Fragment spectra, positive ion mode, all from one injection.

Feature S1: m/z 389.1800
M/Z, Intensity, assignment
83.050, 83, C5H7O+
83.086, 21, 
87.045, 23, 
89.060, 65, C4H9O2+
101.060, 41, C5H9O2+
103.076, 58, C5H11O2+
111.044, 185, C6H7O2+
113.060, 29, 
127.075, 52, C7H11O2+
129.055, 75, C6H9O3+
133.086, 39, 
149.023, 304, C8H5O3+
155.070, 1000, 
156.074, 93, 
167.034, 29, 
173.081, 334, 
174.084, 30, 
217.107, 176, C10H17O5+
218.111, 24, 
261.133, 43, C12H21O6+
345.154, 47, C16H25O8+
389.180, 306, C18H29O9+ precursor
Annotation: Best ion formula, uncertain: C18H29O9+. Possibly formed in the source. RT = 251 s

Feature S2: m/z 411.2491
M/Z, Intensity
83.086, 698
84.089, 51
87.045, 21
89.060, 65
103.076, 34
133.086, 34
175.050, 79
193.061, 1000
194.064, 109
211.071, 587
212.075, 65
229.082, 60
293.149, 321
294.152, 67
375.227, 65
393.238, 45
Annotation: Candidate ion formulas, none certain: C21H35N2O6+ (score 0.71, explains 84%). The first would be C21H34N2O6 as [M+H]+. Under C21H35N2O6+: fragments: 393.238 C21H33N2O5+, 375.227 C21H31N2O4+, 293.149 C15H21N2O4+, 229.082 C9H13N2O5+, 211.071 C9H11N2O4+, 193.061 C9H9N2O3+, 175.050 C9H7N2O2+, 83.086 C6H11+. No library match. RT = 251 s

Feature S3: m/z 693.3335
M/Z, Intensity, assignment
83.050, 64, C5H7O+
89.060, 82, C4H9O2+
101.060, 23, 
103.076, 109, C5H11O2+
111.044, 150, C6H7O2+
113.060, 22, 
127.075, 53, C7H11O2+
129.055, 47, C6H9O3+
133.086, 53, C6H13O3+
137.060, 21, 
147.102, 44, C7H15O3+
149.071, 25, 
155.070, 1000, 
156.074, 90, 
173.081, 262, 
174.084, 24, 
193.097, 27, 
199.097, 26, 
217.107, 229, C10H17O5+
218.110, 27, 
261.133, 84, C12H21O6+
389.181, 44, C18H29O9+
433.207, 43, C20H33O10+
605.281, 24, 
649.306, 28, 
693.332, 72, C32H53O16+ precursor
Annotation: C32H53O16+; most likely C32H52O16 as [M+H]+. No structure assigned. RT = 251 s

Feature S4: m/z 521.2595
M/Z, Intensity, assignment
83.050, 67, C5H7O+
89.060, 91, C4H9O2+
101.060, 27, 
111.044, 170, C6H7O2+
127.075, 48, C7H11O2+
129.055, 35, 
133.086, 33, 
137.060, 31, 
155.070, 1000, 
156.074, 94, 
173.081, 305, 
174.084, 34, 
199.096, 31, 
217.107, 265, C10H17O5+
218.110, 33, 
261.133, 44, C12H21O6+
345.154, 30, 
389.180, 106, C18H29O9+
390.183, 27, 
433.207, 54, C20H33O10+
477.232, 43, C22H37O11+
521.259, 60, C24H41O12+ precursor
Annotation: C24H41O12+; most likely C24H40O12 as [M+H]+. No structure assigned. Class: Carboxylic acids and derivatives. RT = 252 s

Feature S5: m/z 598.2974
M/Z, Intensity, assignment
83.050, 77, C5H7O+
89.060, 36, 
103.076, 96, C5H11O2+
111.044, 264, C6H7O2+
129.055, 67, C6H9O3+
149.071, 165, C8H9N2O+
155.070, 992, 
156.074, 98, 
173.081, 268, 
175.050, 108, C9H7N2O2+
175.086, 46, 
193.097, 223, C10H13N2O2+
213.102, 111, C13H13N2O+
215.118, 61, C13H15N2O+
217.107, 247, C10H17O5+
231.113, 266, C13H15N2O2+
232.116, 40, 
241.097, 95, C14H13N2O2+
259.107, 1000, C14H15N2O3+
260.111, 182, 
261.134, 82, C12H21O6+
285.123, 49, C16H17N2O3+
303.134, 203, C16H19N2O4+
304.137, 48, 
310.112, 44, 
347.160, 52, 
365.170, 151, C18H25N2O6+
366.172, 36, 
433.206, 115, 
475.206, 128, 
476.211, 41, 
519.233, 67, C26H35N2O9+
537.243, 50, C26H37N2O10+
563.259, 71, C28H39N2O10+
581.270, 619, C28H41N2O11+
582.273, 241, 
Annotation: Best ion formula, uncertain: C28H44N3O11+. RT = 252 s

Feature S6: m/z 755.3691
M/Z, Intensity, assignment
83.050, 59, C5H7O+
101.060, 24, 
111.044, 179, C6H7O2+
127.075, 39, 
129.055, 38, 
155.070, 1000, 
156.074, 93, 
173.081, 334, 
174.084, 31, 
199.096, 36, 
217.107, 458, C10H17O5+
218.110, 56, 
261.133, 134, C12H21O6+
389.180, 67, 
433.207, 267, C20H33O10+
434.210, 69, 
477.233, 35, 
649.306, 77, C30H49O15+
650.310, 35, 
Annotation: C34H59O18+; most likely C34H58O18 as [M+H]+. No structure assigned. RT = 252 s

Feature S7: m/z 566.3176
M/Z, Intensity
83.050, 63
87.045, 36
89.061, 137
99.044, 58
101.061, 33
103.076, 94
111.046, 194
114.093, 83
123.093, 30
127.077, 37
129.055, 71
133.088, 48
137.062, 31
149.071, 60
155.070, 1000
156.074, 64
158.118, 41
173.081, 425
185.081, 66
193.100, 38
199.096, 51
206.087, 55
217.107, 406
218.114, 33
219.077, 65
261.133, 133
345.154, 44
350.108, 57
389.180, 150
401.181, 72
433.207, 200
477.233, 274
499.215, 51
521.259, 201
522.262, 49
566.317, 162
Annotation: Mass differences fit C2H7N to 521.259. Small ions: 89.061 C4H9O2+. Formula: undetermined. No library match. RT = 253 s

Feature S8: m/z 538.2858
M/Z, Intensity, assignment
83.050, 52, C5H7O+
89.060, 85, C4H9O2+
101.060, 26, 
111.044, 171, C6H7O2+
113.060, 37, 
127.075, 36, 
129.055, 30, 
133.086, 43, C6H13O3+
137.060, 30, 
155.070, 1000, 
156.074, 96, 
173.081, 368, 
174.084, 33, 
199.096, 40, C10H15O4+
217.107, 440, C10H17O5+
218.110, 42, 
261.133, 89, C12H21O6+
345.154, 35, 
389.180, 151, C18H29O9+
390.183, 37, 
433.207, 155, C20H33O10+
434.210, 30, 
477.233, 74, C22H37O11+
478.236, 23, 
521.259, 373, C24H41O12+
522.262, 135, 
523.263, 21, 
Annotation: C24H44NO12+; most likely C24H40O12 as [M+NH4]+. No structure assigned. Class: Carboxylic acids and derivatives. RT = 253 s

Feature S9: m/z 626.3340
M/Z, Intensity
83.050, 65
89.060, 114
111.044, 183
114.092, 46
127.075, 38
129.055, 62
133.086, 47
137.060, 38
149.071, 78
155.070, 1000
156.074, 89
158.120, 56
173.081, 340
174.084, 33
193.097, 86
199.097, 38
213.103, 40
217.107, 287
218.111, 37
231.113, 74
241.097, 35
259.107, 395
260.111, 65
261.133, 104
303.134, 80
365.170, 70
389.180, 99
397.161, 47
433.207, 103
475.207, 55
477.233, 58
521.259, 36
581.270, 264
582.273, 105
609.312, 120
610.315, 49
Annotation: Mass differences fit NH3 to 609.312. Small ions: 158.120 C8H16NO2+, 89.060 C4H9O2+. Candidate ion formulas, none certain: C35H48NO9+ (score 0.34, explains 93%). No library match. RT = 255 s

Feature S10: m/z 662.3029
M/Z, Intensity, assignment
89.060, 143, C4H9O2+
103.076, 78, C5H11O2+
107.071, 241, C4H11O3+
111.044, 272, C6H7O2+
149.071, 772, C8H9N2O+
150.075, 70, 
155.070, 1000, 
156.074, 86, 
173.081, 409, 
175.050, 113, C9H7N2O2+
175.086, 125, 
193.097, 570, C10H13N2O2+
213.102, 140, C13H13N2O+
215.118, 76, C13H15N2O+
217.107, 826, C10H17O5+
218.110, 95, 
219.076, 935, C11H11N2O3+
220.079, 126, 
241.097, 88, 
255.134, 111, C12H19N2O4+
259.107, 394, 
260.111, 70, 
261.133, 120, 
281.113, 269, 
321.144, 68, 
323.114, 183, 
342.115, 245, 
365.170, 577, 
366.174, 133, 
367.139, 77, 
391.149, 101, 
429.176, 104, 
435.176, 85, 
539.214, 69, 
645.276, 423, C31H41N4O11+
646.279, 215, C30H40N5O11+
Annotation: Best ion formula, uncertain: C31H44N5O11+. RT = 255 s

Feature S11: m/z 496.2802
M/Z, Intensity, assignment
83.050, 104, C5H7O+
89.060, 133, C4H9O2+
101.060, 96, C5H9O2+
103.076, 93, C5H11O2+
107.071, 111, C4H11O3+
111.044, 527, C6H7O2+
111.081, 32, 
112.048, 31, 
114.092, 36, 
129.055, 208, C6H9O3+
129.091, 117, C7H13O2+
133.086, 38, 
149.071, 30, 
155.070, 1000, 
156.074, 92, 
157.086, 392, C8H13O3+
158.089, 38, 
173.081, 500, 
174.084, 42, 
175.097, 152, C8H15O4+
193.097, 32, 
199.096, 65, C10H15O4+
201.112, 465, C10H17O4+
202.116, 63, 
217.107, 977, C10H17O5+
218.110, 93, 
219.076, 573, 
220.080, 54, 
261.133, 230, C12H21O6+
263.149, 148, C12H23O6+
281.113, 96, 
325.139, 48, 
417.212, 60, C20H33O9+
433.207, 125, C20H33O10+
434.210, 56, 
478.219, 38, 
Annotation: Best ion formula, uncertain: C22H42NO11+. RT = 258 s

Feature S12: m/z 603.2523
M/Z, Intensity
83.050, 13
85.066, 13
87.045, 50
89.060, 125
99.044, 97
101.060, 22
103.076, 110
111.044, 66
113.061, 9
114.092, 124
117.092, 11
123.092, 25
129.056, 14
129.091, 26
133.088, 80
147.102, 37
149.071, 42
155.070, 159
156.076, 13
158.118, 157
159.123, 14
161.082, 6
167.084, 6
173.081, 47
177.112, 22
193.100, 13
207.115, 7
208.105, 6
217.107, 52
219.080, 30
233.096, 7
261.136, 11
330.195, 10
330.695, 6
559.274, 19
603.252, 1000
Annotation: Small ions: 89.060 C4H9O2+, 87.045 C4H7O2+. Formula: undetermined. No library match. RT = 258 s

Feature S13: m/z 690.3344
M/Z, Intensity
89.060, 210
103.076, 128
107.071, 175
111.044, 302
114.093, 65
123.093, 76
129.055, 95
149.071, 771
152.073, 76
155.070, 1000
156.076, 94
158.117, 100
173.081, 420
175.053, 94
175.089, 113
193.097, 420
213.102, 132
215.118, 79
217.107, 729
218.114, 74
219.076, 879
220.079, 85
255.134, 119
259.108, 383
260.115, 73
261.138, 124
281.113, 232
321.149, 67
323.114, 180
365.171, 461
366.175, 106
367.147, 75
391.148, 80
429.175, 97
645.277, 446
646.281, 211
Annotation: Mass differences fit C2H7N to 645.277. Small ions: 123.093 C7H11N2+, 107.071 C4H11O3+, 89.060 C4H9O2+. Formula: undetermined. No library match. RT = 259 s

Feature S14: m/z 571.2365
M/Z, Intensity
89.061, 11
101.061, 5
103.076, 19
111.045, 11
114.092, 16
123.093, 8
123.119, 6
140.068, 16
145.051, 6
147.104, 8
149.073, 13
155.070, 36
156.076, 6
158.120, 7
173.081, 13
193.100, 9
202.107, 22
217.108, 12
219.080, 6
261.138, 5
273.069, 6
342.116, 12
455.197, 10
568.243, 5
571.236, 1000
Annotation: Small ions: 158.120 C8H16NO2+, 123.119 C9H15+, 123.093 C7H11N2+, 89.061 C4H9O2+. Formula: undetermined. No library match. RT = 260 s

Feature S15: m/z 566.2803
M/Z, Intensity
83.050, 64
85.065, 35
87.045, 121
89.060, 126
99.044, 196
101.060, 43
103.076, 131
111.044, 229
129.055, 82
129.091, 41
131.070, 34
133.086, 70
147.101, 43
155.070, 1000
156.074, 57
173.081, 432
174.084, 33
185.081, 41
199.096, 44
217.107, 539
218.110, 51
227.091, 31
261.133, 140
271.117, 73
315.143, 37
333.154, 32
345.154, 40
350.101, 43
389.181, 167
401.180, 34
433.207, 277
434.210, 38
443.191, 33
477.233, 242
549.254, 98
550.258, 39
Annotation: Candidate ion formulas, none certain: C25H44NO13+ (score 0.58, explains 97%); C29H44NO8S+ (score 0.11, explains 97%). The first would be C25H40O13 as [M+NH4]+. Under C25H44NO13+: main product ions: 549.254 C25H41O13+, 477.233 C22H37O11+, 433.207 C20H33O10+, 389.181 C18H29O9+, 271.117 C13H19O6+, 261.133 C12H21O6+, 217.107 C10H17O5+, 199.096 C10H15O4+, 185.081 C9H13O4+, 147.101 C7H15O3+, 133.086 C6H13O3+, 129.091 C7H13O2+, 129.055 C6H9O3+, 111.044 C6H7O2+, 103.076 C5H11O2+, 101.060 C5H9O2+, 99.044 C5H7O2+, 89.060 C4H9O2+, 87.045 C4H7O2+, 83.050 C5H7O+. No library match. RT = 260 s

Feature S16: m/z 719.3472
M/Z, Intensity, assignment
85.066, 8, C5H9O+
87.045, 13, C4H7O2+
89.060, 41, C4H9O2+
100.076, 62, 
103.077, 33, C5H11O2+
107.071, 8, C4H11O3+
111.045, 12, C6H7O2+
114.093, 22, 
123.093, 32, 
129.092, 9, C7H13O2+
133.088, 32, C6H13O3+
144.102, 48, 
149.071, 63, 
155.073, 73, 
156.075, 8, 
158.120, 27, 
167.085, 9, 
173.083, 27, 
175.089, 7, 
193.100, 38, 
217.110, 44, C10H17O5+
219.080, 31, 
222.162, 16, 
248.143, 12, 
251.060, 10, 
251.084, 34, 
259.110, 13, 
261.137, 11, 
273.067, 10, 
337.851, 7, 
365.173, 18, 
405.166, 11, 
433.213, 12, 
487.174, 22, 
539.224, 9, 
719.346, 1000, C32H56NaO16+ precursor
Annotation: C32H56NaO16+; most likely C32H56O16 as [M+Na]+. No structure assigned. Another ion of the same compound would help confirm this. RT = 261 s

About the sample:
Species: Homo sapiens
Acquired on: Q Exactive
Preparation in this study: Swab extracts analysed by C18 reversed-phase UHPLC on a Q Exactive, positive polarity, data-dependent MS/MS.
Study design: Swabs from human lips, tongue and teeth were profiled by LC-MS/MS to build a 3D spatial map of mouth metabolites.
Method: C18 RP-UHPLC, Q Exactive, positive mode
Material: mouth swab
Study: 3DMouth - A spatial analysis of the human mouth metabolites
